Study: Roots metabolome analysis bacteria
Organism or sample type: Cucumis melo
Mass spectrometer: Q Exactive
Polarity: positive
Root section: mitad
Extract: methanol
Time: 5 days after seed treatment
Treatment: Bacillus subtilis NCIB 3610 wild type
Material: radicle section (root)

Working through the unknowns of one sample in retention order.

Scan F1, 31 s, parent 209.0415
Large, >10%: 88.022 [C3H6NS+]	122.009 [C3H8NS2+ loss of C3H5NO2]	192.015 [C6H10NO2S2+ loss of NH3].
-> [M+H]+ of C6H12N2O2S2, probably 2-amino-3-(dimethylcarbamothioylsulfanyl)propanoic acid, CN(C)C(=S)SCC(N)C(=O)O. Class: Carboxylic acids and derivatives. (p = 0.75).
Structure candidates for C6H12N2O2S2 [M+H]+, most likely first: 2-amino-3-(dimethylcarbamothioylsulfanyl)propanoic acid, CN(C)C(=S)SCC(N)C(=O)O 0.75; none of these 0.25

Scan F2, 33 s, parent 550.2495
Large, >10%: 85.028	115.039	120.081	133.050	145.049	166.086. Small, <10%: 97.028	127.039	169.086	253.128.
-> Candidate ion formulas, none certain: C24H40NO13+ (100% of fragment height). Top candidate: [M+NH4]+ of C24H36O13. Assuming C24H40NO13+: main product ions: 253.128 C10H21O7+, 169.086 C9H13O3+, 166.086 C9H12NO2+, 145.049 C6H9O4+, 133.050 C5H9O4+, 127.039 C6H7O3+, 115.039 C5H7O3+, 97.028 C5H5O2+, 85.028 C4H5O2+. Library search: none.

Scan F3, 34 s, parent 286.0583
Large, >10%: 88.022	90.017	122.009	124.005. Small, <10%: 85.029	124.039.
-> Precursor loses C6H10O5 to 124.005. Low-mass fragments fit 124.039 C6H6NO2+, 85.029 C4H5O2+. Formula: undetermined. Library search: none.

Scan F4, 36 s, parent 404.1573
Large, >10%: 75.027 [C3H7S+]	85.029 [C4H5O2+]	93.037 [C3H9OS+]	97.029 [C5H5O2+]	97.065 [C6H9O+]	115.039 [C5H7O3+]	127.039 [C6H7O3+]	133.050 [C5H9O4+]	145.050 [C6H9O4+]	404.153.
-> Likely formula C14H26O10S ([M+NH4]+, ion C14H30NO10S+). (p = 0.74).
Structure candidates for C14H26O10S [M+NH4]+, most likely first: CSCCOC1OC(COC2OCC(O)C(O)C2O)C(O)C(O)C1O (in silico) 0.13; none of these 0.87

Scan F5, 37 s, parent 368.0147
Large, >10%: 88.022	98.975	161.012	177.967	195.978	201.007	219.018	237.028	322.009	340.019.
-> Precursor loses CO to 340.019, CH2O2 to 322.009. Formula: undetermined. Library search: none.

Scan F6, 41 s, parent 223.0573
Large, >10%: 88.022 [C3H6NS+]	120.081	206.030 [C7H12NO2S2+ loss of NH3]. Small, <10%: 102.055 [C4H8NO2+]	223.057 [C7H15N2O2S2+ (precursor)].
-> Tentatively 2-amino-4-(dimethylcarbamothioylsulfanyl)butanoic acid, CN(C)C(=S)SCCC(N)C(=O)O (C7H14N2O2S2, [M+H]+). Class: Carboxylic acids and derivatives. (p = 0.54).
Structure candidates for C7H14N2O2S2 [M+H]+, most likely first: 2-amino-4-(dimethylcarbamothioylsulfanyl)butanoic acid, CN(C)C(=S)SCCC(N)C(=O)O 0.54; none of these 0.46

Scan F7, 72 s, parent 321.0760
Large, >10%: 142.018	160.028	231.080 [C17H11O+ loss of C2H2O4]	275.070 [C18H11O3+ loss of CH2O2]	293.081 [C18H13O4+ loss of CO]. Small, <10%: 124.007	164.039	206.049	218.049	249.091 [C17H13O2+ loss of C2O3].
-> Best ion formula, uncertain: C19H13O5+. (p = 0.64)

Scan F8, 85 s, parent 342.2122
Large, >10%: 117.091 [C6H13O2+]	127.075 [C7H11O2+]	149.117 [C7H17O3+]	163.097 [C7H15O4+]. Small, <10%: 131.107 [C7H15O2+].
-> Likely formula C14H28O8 ([M+NH4]+, ion C14H32NO8+). (p = 0.83)

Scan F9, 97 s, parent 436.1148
Large, >10%: 123.044 [C7H7O2+]	307.072 [C12H16N2NaO4S+]	391.094 [C16H20N2NaO6S+ loss of CH3NO]	436.115 [C17H23N3NaO7S+ (precursor)]. Small, <10%: 107.049 [C7H7O+]	278.075	279.060	343.073 [C15H16N2NaO4S+ loss of C2H7NO3]	418.103 [C17H21N3NaO6S+ loss of H2O]	419.088 [C17H20N2NaO7S+ loss of NH3].
-> Likely formula C17H23N3O7S ([M+Na]+, ion C17H23N3NaO7S+). Class: Carboxylic acids and derivatives. (p = 0.97).
Structure candidates for C17H23N3O7S [M+Na]+, most likely first: S-(4-Hydroxybenzyl)glutathione, NC(CCC(=O)NC(CSCc1ccc(O)cc1)C(=O)NCC(=O)O)C(=O)O 0.18; none of these 0.82

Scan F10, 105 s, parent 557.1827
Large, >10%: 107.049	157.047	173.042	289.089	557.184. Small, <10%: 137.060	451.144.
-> Low-mass fragments fit 107.049 C7H7O+. Candidate ion formulas, none certain: C23H34NaO14+ (91% of fragment height). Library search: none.

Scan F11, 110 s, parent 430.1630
Large, >10%: 301.119 [C11H22N2NaO4S+]	385.141 [C15H26N2NaO6S+ loss of CH3NO]	430.162 [C16H29N3NaO7S+ (precursor)]. Small, <10%: 85.029 [C4H5O2+]	97.028 [C5H5O2+]	127.039 [C6H7O3+]	145.049 [C6H9O4+]	278.075	279.059	412.153 [C16H27N3NaO6S+ loss of H2O].
-> [M+Na]+ of C16H29N3O7S; a weak lead is CCCCCC(O)SCC(NC(=O)CCC(N)C(=O)O)C(=O)NCC(=O)O or something close to it. Class: Carboxylic acids and derivatives. (p = 0.51)

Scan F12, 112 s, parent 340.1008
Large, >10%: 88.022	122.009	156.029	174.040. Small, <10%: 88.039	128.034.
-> Low-mass fragments fit 88.039 C3H6NO2+. Candidate ion formulas, none certain: C11H22N3O5S2+ (97% of fragment height). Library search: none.

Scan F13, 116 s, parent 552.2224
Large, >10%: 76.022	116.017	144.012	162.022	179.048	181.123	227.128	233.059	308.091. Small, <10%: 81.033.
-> Formula: undetermined. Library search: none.

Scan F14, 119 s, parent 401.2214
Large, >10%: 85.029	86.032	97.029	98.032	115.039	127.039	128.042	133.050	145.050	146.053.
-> Likely formula C16H30O10 ([M+NH4]+, ion C16H34NO10+). Class: Fatty Acyls. The selected precursor is its M+1 isotope peak. (p = 0.89)

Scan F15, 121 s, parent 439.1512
Large, >10%: 139.084 [C5H12N2NaO+]	203.046	333.109 [C11H22N2NaO6S+]	439.151 [C18H28N2NaO7S+ (precursor)]. Small, <10%: 107.049 [C7H7O+]	196.094 [C8H15NNaO3+]	242.101	267.132 [C11H20N2NaO4+]	315.098.
-> Likely formula C18H28N2O7S ([M+Na]+, ion C18H28N2NaO7S+). (p = 0.87).
Structure candidates for C18H28N2O7S [M+Na]+, most likely first: CC(C)(CO)C(O)C(=O)NCCC(=O)NCCS(=O)(=O)Cc1ccc(O)cc1 (in silico) 0.21; none of these 0.79

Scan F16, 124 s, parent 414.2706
Large, >10%: 131.107 [C7H15O2+]	149.117 [C7H17O3+]	207.159 [C10H23O4+]. Small, <10%: 117.091 [C6H13O2+]	162.021	175.134 [C9H19O3+]	179.049	189.149 [C10H21O3+]	357.684	414.269 [C18H40NO9+ (precursor)].
-> Best ion formula, uncertain: C18H40NO9+. (p = 0.64)

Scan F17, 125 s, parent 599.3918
Large, >10%: 84.081 [C5H10N+]	123.117 [C9H15+]	159.065 [C7H11O4+]	184.170 [C11H22NO+]	216.124 [C10H18NO4+]	298.202 [C16H28NO4+]	599.391 [C31H55N2O9+ (precursor)]. Small, <10%: 202.107 [C9H16NO4+]	285.180 [C14H25N2O4+]	385.268 [C20H37N2O5+].
-> Best ion formula, uncertain: C31H55N2O9+. (p = 0.67)

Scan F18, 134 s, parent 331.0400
Large, >10%: 166.047 [C6H9NNaO3+]	287.050 [C9H16N2NaO3S2+ loss of CO2]	331.039 [C10H16N2NaO5S2+ (precursor)]. Small, <10%: 103.850	153.889	188.125	199.034	199.172	245.039 [C7H14N2NaO2S2+ loss of C3H2O3]	270.136.
-> Best ion formula, uncertain: C10H16N2NaO5S2+. Class: Carboxylic acids and derivatives. (p = 0.63).
Structure candidates for C10H16N2O5S2 [M+Na]+, most likely first: CN(C)C(=S)SCCC(NC(=O)CC(=O)O)C(=O)O (in silico) 0.12; none of these 0.88

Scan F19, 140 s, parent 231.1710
Large, >10%: 84.045 [C4H6NO+]	102.128 [C6H16N+]	130.050 [C5H8NO3+]	185.165 [C10H21N2O+ loss of CH2O2]	214.144 [C11H20NO3+ loss of NH3]	231.172 [C11H23N2O3+ (precursor)]. Small, <10%: 85.101 [C6H13+].
-> Tentatively 2-amino-5-(hexylamino)-5-oxopentanoic acid, CCCCCCNC(=O)CCC(N)C(=O)O (C11H22N2O3, [M+H]+). Class: Carboxylic acids and derivatives. (p = 0.56).
Structure candidates for C11H22N2O3 [M+H]+, most likely first: 2-amino-5-(hexylamino)-5-oxopentanoic acid, CCCCCCNC(=O)CCC(N)C(=O)O 0.56; none of these 0.44

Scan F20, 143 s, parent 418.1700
Large, >10%: 91.075 [C4H11O2+]	149.023 [C8H5O3+]	221.081 [C12H13O4+]. Small, <10%: 239.092 [C12H15O5+]	256.159.
-> Likely formula C18H24O10 ([M+NH4]+, ion C18H28NO10+). (p = 0.82)

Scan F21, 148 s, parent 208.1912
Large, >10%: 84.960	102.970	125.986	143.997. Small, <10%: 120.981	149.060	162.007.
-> Best ion formula, uncertain: C10H26NO3+. The call may need more than this one scan. Much of the strong signal is not assigned to this ion.

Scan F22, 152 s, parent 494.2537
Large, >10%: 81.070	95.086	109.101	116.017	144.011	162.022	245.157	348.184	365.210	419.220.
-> Precursor loses C2H5NO2 to 419.220, C5H7NO3 to 365.210. Low-mass fragments fit 109.101 C8H13+, 95.086 C7H11+, 81.070 C6H9+. Formula: undetermined. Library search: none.

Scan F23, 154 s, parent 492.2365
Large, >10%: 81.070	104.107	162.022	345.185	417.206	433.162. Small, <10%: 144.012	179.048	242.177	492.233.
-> Precursor loses C3H9N to 433.162. Low-mass fragments fit 104.107 C5H14NO+, 81.070 C6H9+. Commonly read as 104.107 (choline), though other structures fit. Formula: undetermined. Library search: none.

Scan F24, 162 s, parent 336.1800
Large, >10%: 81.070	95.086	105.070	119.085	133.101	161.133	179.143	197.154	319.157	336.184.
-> Precursor loses C8H13NO5 to 133.101. Candidate ion formulas, none certain: C18H26NO5+ (89% of fragment height). Top candidate: [M+NH4]+ of C18H22O5. Assuming C18H26NO5+: fragment formulas: 197.154 C12H21O2+, 179.143 C12H19O+, 161.133 C12H17+, 133.101 C10H13+, 119.085 C9H11+, 105.070 C8H9+, 95.086 C7H11+, 81.070 C6H9+. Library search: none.

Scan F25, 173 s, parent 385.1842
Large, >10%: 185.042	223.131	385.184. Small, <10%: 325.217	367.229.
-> Precursor loses C6H10O5 to 223.131. Candidate ion formulas, none certain: C17H30NaO8+ (77% of fragment height). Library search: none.

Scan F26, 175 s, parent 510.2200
Large, >10%: 121.101 [C9H13+]	135.117 [C10H15+]	153.128 [C10H17O+]	181.122 [C11H17O2+]	199.133 [C11H19O3+]	223.133 [C13H19O3+]	251.128 [C14H19O4+]	285.148 [C18H21O3+]	295.117	313.128 [C15H21O7+].
-> Best ion formula, uncertain: C21H36NO13+. (p = 0.66)

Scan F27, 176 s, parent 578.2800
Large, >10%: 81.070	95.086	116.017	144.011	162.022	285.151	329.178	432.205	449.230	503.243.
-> Low-mass fragments fit 95.086 C7H11+, 81.070 C6H9+. Formula: undetermined. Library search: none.

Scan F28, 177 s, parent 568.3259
Large, >10%: 86.097 [C5H12N+]	104.107 [C5H14NO+]	184.073 [C5H15NO4P+]	452.241 [C20H39NO8P+]. Small, <10%: 125.000 [C2H6O4P+]	532.302 [C26H47NO8P+ loss of 2 H2O]	550.314 [C26H49NO9P+ loss of H2O]	568.323 [C26H51NO10P+ (precursor)].
-> A weak lead: PC 18:1;O2, C26H50NO10P, [M+H]+. (p = 0.83)

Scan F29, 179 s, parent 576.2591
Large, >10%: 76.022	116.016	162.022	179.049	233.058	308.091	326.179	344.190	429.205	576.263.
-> Formula: undetermined. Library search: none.

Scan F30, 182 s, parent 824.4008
Large, >10%: 111.081 [C7H11O+]	123.080 [C8H11O+]	139.075 [C8H11O2+]	162.022 [C5H8NO3S+]	165.091 [C10H13O2+]	369.207	387.216	481.295	499.305	824.400 [C40H62N3O13S+ (precursor)].
-> Best ion formula, uncertain: C40H62N3O13S+. (p = 0.52)

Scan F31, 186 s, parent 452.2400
Large, >10%: 86.097 [C5H12N+]	104.107 [C5H14NO+]	184.073 [C5H15NO4P+]	452.242 [C20H39NO8P+ (precursor)]. Small, <10%: 125.000 [C2H6O4P+]	434.230 [C20H37NO7P+ loss of H2O].
-> Likely formula C20H38NO8P ([M+H]+, ion C20H39NO8P+). Class: Glycerophospholipids. (p = 0.85)

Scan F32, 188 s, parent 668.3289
Large, >10%: 85.028 [C4H5O2+]	97.028 [C5H5O2+]	105.018 [C3H5O4+]	109.029 [C6H5O2+]	127.039 [C6H7O3+]	145.050 [C6H9O4+]	325.217 [C22H29O2+]	343.227 [C22H31O3+]	367.227 [C24H31O3+]	385.237 [C24H33O4+].
-> Best ion formula, uncertain: C33H50NO13+. (p = 0.59)

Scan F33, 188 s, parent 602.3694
Large, >10%: 111.080 [C7H11O+]	137.096 [C9H13O+]	481.296 [C30H41O5+]	584.356 [C34H50NO7+ loss of H2O]	602.369 [C34H52NO8+ (precursor)]. Small, <10%: 97.065 [C6H9O+]	123.080 [C8H11O+]	139.075 [C8H11O2+]	145.102 [C11H13+]	165.091 [C10H13O2+].
-> Best ion formula, uncertain: C34H52NO8+. A better scan would help confirm this. (p = 0.90)

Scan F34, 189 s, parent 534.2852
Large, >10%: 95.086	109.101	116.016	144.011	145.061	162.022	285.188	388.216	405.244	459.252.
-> Precursor loses C2H5NO2 to 459.252, C5H7NO3 to 405.244. Low-mass fragments fit 145.061 C5H9N2O3+, 109.101 C8H13+, 95.086 C7H11+. Formula: undetermined. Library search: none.
